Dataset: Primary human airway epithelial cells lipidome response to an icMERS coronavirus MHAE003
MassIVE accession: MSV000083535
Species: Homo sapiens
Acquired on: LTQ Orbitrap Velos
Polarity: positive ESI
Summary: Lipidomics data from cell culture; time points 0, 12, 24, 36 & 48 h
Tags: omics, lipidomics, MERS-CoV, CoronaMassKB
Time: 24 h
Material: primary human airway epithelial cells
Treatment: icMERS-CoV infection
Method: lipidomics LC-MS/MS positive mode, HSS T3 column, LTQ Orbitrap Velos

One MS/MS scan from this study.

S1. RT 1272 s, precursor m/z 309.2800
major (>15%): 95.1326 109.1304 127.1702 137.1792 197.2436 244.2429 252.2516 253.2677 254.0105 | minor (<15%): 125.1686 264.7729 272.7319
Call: Tentative composition C20H37O2+. A better scan would help confirm this. Some main peaks are unassigned, so the spectrum may be mixed.
